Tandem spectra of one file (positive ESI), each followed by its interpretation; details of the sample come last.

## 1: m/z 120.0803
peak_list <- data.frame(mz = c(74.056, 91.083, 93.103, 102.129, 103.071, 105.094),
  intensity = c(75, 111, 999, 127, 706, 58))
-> Tentative composition C8H10N+. A better scan would help confirm this. Much of the strong signal is not assigned to this ion. RT = 8.2 min

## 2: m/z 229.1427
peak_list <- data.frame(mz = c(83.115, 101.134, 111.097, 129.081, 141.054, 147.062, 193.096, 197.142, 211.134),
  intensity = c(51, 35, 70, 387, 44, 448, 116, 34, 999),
  label = c(NA, NA, NA, NA, "C7H9O3+ (loss of C5H12O)", NA, NA, NA, "C12H19O3+ (loss of H2O)"))
-> C12H21O4+; most likely C12H20O4 as [M+H]+. No structure assigned. RT = 8.2 min

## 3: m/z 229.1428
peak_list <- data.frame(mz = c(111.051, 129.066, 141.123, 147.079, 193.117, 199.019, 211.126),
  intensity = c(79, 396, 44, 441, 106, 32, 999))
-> Tentative composition C12H21O4+. Much of the strong signal is not assigned to this ion. RT = 8.2 min

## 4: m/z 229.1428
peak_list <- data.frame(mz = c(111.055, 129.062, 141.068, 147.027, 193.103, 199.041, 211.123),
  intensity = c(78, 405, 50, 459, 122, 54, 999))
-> Tentative composition C12H21O4+. A better scan would help confirm this. Much of the strong signal is not assigned to this ion. RT = 8.2 min

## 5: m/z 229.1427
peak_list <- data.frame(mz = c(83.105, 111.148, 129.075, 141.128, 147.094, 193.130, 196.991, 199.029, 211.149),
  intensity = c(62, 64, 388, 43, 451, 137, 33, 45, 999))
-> Composition C12H21O4+; not identified further. A better scan would help confirm this. Much of the strong signal is not assigned to this ion. RT = 8.2 min

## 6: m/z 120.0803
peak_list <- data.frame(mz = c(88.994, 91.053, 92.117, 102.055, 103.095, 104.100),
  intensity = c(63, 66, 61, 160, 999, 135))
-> Tentative composition C8H10N+. A better scan would help confirm this. Much of the strong signal is not assigned to this ion. RT = 8.2 min

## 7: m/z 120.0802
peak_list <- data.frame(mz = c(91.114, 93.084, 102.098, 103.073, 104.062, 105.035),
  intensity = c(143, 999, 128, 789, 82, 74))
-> Tentative composition C8H10N+. A better scan would help confirm this. Much of the strong signal is not assigned to this ion. RT = 8.2 min

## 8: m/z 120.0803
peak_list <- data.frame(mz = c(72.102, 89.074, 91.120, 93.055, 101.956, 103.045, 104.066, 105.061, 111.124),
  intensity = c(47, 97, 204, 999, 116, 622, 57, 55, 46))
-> Tentative composition C8H10N+. A better scan would help confirm this. Much of the strong signal is not assigned to this ion. RT = 8.2 min

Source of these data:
Sample origin: Homo sapiens
Mass spectrometer: LTQ Orbitrap Velos (Thermo Scientific)
Study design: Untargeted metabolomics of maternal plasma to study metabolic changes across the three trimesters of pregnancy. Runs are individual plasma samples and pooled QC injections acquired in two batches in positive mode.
This injection: material: maternal plasma
Title: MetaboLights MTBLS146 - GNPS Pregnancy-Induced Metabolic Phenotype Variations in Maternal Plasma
